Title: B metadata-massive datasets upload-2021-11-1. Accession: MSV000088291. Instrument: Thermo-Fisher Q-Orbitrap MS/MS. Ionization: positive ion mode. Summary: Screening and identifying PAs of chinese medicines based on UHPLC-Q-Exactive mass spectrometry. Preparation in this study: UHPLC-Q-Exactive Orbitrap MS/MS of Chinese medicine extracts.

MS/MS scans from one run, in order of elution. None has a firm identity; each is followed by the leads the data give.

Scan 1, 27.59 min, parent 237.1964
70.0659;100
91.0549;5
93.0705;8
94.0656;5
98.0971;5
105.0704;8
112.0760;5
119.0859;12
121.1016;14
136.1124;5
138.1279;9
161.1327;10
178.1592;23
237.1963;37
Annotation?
C14H25N2O+; most likely C14H24N2O as [M+H]+. No structure assigned.

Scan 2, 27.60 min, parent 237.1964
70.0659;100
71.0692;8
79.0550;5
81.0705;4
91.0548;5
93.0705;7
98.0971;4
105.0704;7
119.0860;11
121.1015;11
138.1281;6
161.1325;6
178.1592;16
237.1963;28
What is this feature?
C14H25N2O+; most likely C14H24N2O as [M+H]+. No structure assigned.

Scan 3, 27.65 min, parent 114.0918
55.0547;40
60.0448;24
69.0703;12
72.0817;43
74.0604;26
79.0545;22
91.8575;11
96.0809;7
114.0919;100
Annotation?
Mass differences fit H2O to 96.0809, H2O + NH3 to 79.0545, C2H2O to 72.0817, CH3NO to 69.0703. C6H12NO+; most likely C6H11NO as [M+H]+. No structure assigned.
Candidates, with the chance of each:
  Caprolactam, OC1=NCCCCC1 as [M+H]+ 0.50
  beta-Homovaline, CC(C)C(N)CC(=O)O as [M+H-H2O]+ 0.05
  none of these 0.45

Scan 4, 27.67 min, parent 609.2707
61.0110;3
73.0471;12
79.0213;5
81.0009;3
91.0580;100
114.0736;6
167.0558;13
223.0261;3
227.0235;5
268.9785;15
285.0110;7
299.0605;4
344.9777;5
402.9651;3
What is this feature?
Formula: undetermined. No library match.

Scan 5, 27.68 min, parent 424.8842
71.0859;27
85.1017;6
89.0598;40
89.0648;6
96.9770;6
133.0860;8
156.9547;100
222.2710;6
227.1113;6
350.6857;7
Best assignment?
By mass alone: 133.0860 C6H13O3+, 89.0598 C4H9O2+, 85.1017 C6H13+, 71.0859 C5H11+. Formula: undetermined. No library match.

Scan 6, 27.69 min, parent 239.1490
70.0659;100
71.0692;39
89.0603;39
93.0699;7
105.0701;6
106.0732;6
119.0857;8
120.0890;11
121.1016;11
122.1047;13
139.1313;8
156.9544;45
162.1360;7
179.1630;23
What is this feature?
By mass alone: 89.0603 C4H9O2+. Formula: undetermined. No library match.

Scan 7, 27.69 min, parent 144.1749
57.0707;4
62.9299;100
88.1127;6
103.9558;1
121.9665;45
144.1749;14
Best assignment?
Best ion formula, uncertain: C9H22N+. Much of the strong signal is not assigned to this ion.

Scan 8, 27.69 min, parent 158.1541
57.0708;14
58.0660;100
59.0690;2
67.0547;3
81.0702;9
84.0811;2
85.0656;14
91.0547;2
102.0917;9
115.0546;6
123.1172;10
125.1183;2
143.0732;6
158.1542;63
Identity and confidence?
[M+H]+ of C9H19NO, probably 2,2,6,6-Tetramethyl-4-piperidinol, CC1(C)CC(O)CC(C)(C)N1.
Candidates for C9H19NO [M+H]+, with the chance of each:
  2,2,6,6-Tetramethyl-4-piperidinol, CC1(C)CC(O)CC(C)(C)N1 0.76
  none of these 0.24

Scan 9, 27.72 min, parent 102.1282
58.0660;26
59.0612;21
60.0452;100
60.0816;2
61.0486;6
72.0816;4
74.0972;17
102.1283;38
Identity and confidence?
Mass differences fit C2H4 to 74.0972. Composition C6H16N+; not identified further. Much of the strong signal is not assigned to this ion.

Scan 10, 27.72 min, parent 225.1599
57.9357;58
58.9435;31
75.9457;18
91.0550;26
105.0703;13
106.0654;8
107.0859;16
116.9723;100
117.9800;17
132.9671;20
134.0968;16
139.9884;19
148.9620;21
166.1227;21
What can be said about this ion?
Mass differences fit C3H9NO2 to 134.0968. By mass alone: 166.1227 C10H16NO+, 134.0968 C9H12N+, 107.0859 C8H11+, 106.0654 C7H8N+, 105.0703 C8H9+. Formula: undetermined. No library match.

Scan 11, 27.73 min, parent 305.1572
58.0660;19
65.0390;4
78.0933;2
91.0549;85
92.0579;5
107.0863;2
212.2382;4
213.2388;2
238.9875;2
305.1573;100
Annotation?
[M+Na]+ of C12H26O7, probably Hexaethylene glycol, OCCOCCOCCOCCOCCOCCO. Likely class: Organooxygen compounds. This ion alone may not settle the call.

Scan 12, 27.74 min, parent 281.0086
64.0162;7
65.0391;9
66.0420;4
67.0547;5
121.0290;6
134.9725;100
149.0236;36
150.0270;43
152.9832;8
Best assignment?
By mass alone: 67.0547 C5H7+, 65.0391 C5H5+. Formula: undetermined. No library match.

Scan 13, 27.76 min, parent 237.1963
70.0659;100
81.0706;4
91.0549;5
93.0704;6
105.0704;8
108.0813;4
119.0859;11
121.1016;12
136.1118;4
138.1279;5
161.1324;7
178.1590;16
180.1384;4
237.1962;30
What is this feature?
C14H25N2O+; most likely C14H24N2O as [M+H]+. No structure assigned.

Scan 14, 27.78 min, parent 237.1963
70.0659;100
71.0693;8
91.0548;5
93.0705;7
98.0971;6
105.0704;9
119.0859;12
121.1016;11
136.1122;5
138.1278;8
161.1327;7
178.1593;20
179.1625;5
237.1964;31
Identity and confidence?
C14H25N2O+; most likely C14H24N2O as [M+H]+. No structure assigned.

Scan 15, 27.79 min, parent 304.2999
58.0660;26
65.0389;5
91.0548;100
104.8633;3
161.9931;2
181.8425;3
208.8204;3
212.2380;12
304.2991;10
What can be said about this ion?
[M]+ of C21H38N; probably Benzododecinium, CCCCCCCCCCCC[N+](C)(C)Cc1ccccc1 or a near isomer. Likely class: Benzene and substituted derivatives.
Candidates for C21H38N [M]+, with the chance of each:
  Benzododecinium, CCCCCCCCCCCC[N+](C)(C)Cc1ccccc1 0.79
  none of these 0.21

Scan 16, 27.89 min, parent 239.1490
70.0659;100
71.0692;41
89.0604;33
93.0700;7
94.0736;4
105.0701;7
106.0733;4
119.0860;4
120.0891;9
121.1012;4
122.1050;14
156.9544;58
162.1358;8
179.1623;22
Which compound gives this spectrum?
Formula: undetermined. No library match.

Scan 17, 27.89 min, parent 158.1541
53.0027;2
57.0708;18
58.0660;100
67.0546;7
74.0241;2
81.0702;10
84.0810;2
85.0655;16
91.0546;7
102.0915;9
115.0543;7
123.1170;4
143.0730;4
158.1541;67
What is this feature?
[M+H]+ of C9H19NO; a weak lead is 2,2,6,6-Tetramethyl-4-piperidinol, CC1(C)CC(O)CC(C)(C)N1 or something close to it.
Candidates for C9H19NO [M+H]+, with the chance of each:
  2,2,6,6-Tetramethyl-4-piperidinol, CC1(C)CC(O)CC(C)(C)N1 0.39
  none of these 0.61

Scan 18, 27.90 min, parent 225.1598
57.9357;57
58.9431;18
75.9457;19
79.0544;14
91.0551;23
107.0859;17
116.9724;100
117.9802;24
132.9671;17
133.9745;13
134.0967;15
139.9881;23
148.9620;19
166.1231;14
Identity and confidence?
Mass differences fit C3H9NO2 to 134.0967. By mass alone: 166.1231 C10H16NO+, 134.0967 C9H12N+, 107.0859 C8H11+, 79.0544 C6H7+. Formula: undetermined. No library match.

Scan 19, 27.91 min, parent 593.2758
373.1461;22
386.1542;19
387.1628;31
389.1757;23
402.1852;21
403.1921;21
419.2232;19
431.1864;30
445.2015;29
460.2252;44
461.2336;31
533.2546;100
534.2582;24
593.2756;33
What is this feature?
Mass differences fit C2H4O2 to 533.2546, C5H8O4 to 461.2336. Best ion formula, uncertain: C35H37N4O5+. Likely class: Tetrapyrroles and derivatives.

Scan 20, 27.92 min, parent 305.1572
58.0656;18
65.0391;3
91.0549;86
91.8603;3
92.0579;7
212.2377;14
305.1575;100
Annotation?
[M+Na]+ of C12H26O7, probably Hexaethylene glycol, OCCOCCOCCOCCOCCOCCO. Likely class: Organooxygen compounds. This ion alone may not settle the call.

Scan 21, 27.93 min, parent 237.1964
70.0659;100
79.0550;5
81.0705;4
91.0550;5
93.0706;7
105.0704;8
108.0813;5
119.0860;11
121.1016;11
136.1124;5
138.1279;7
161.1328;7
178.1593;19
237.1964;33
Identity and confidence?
C14H25N2O+; most likely C14H24N2O as [M+H]+. No structure assigned.

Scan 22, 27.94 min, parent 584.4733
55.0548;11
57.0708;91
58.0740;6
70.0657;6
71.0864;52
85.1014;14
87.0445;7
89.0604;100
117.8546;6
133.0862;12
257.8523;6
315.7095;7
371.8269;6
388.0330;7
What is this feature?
[M+NH4]+ of C30H62O9; a weak lead is CCCCCCCCCCCCCCOCCOCCOCCOCCOCCOCCOCCOCCO or something close to it. Likely class: Organooxygen compounds.
Candidates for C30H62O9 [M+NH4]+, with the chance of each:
  CCCCCCCCCCCCCCOCCOCCOCCOCCOCCOCCOCCOCCO 0.57
  none of these 0.43

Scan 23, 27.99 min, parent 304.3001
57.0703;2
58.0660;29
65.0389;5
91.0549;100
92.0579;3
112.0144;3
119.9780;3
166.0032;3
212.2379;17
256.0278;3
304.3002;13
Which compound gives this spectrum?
[M]+ of C21H38N; probably Benzododecinium, CCCCCCCCCCCC[N+](C)(C)Cc1ccccc1 or a near isomer. Likely class: Benzene and substituted derivatives.
Candidates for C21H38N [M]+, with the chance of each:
  Benzododecinium, CCCCCCCCCCCC[N+](C)(C)Cc1ccccc1 0.79
  none of these 0.21

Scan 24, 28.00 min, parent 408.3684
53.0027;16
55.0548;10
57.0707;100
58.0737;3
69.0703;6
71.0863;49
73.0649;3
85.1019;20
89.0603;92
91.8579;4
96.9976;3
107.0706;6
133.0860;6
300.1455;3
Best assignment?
[M+NH4]+ of C22H46O5; a weak lead is 2-[2-[2-(2-tetradecoxyethoxy)ethoxy]ethoxy]ethanol, CCCCCCCCCCCCCCOCCOCCOCCOCCO or something close to it. Likely class: Organooxygen compounds.
Candidates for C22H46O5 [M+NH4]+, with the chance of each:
  2-[2-[2-(2-tetradecoxyethoxy)ethoxy]ethoxy]ethanol, CCCCCCCCCCCCCCOCCOCCOCCOCCO 0.55
  none of these 0.45

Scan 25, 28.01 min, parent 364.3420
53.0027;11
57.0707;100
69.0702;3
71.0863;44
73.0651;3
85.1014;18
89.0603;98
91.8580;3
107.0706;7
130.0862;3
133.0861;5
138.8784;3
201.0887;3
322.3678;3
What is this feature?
[M+NH4]+ of C20H42O4; a weak lead is 2-[2-(2-tetradecoxyethoxy)ethoxy]ethanol, CCCCCCCCCCCCCCOCCOCCOCCO or something close to it. Likely class: Organooxygen compounds.
Candidates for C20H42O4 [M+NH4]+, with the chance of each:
  2-[2-(2-tetradecoxyethoxy)ethoxy]ethanol, CCCCCCCCCCCCCCOCCOCCOCCO 0.68
  none of these 0.32

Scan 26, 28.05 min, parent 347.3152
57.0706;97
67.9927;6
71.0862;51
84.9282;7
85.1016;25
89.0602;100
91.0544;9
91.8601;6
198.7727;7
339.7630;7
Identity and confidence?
[M+H]+ of C20H42O4; a weak lead is 2-[2-(2-tetradecoxyethoxy)ethoxy]ethanol, CCCCCCCCCCCCCCOCCOCCOCCO or something close to it. Likely class: Organooxygen compounds.
Candidates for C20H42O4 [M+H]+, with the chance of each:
  2-[2-(2-tetradecoxyethoxy)ethoxy]ethanol, CCCCCCCCCCCCCCOCCOCCOCCO 0.68
  none of these 0.32

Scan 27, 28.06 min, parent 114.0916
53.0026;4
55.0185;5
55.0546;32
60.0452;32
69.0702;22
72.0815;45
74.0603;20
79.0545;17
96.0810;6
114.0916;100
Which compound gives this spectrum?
Mass differences fit H2O to 96.0810, H2O + NH3 to 79.0545, C2H2O to 72.0815, CH3NO to 69.0702. Tentatively Caprolactam, OC1=NCCCCC1 (C6H11NO, [M+H]+).
Candidates, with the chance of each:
  Caprolactam, OC1=NCCCCC1 as [M+H]+ 0.50
  beta-Homovaline, CC(C)C(N)CC(=O)O as [M+H-H2O]+ 0.05
  none of these 0.45

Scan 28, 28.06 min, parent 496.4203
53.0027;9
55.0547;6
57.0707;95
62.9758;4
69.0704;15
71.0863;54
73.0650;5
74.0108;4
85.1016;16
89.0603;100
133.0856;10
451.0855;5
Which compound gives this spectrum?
[M+NH4]+ of C26H54O7; a weak lead is 3,6,9,12,15,18-Hexaoxadotriacontan-1-ol, CCCCCCCCCCCCCCOCCOCCOCCOCCOCCOCCO or something close to it. Likely class: Organooxygen compounds.
Candidates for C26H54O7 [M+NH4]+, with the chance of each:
  3,6,9,12,15,18-Hexaoxadotriacontan-1-ol, CCCCCCCCCCCCCCOCCOCCOCCOCCOCCOCCO 0.55
  none of these 0.45

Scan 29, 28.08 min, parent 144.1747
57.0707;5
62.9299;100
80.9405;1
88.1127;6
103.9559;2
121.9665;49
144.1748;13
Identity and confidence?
Best ion formula, uncertain: C9H22N+. Much of the strong signal is not assigned to this ion.
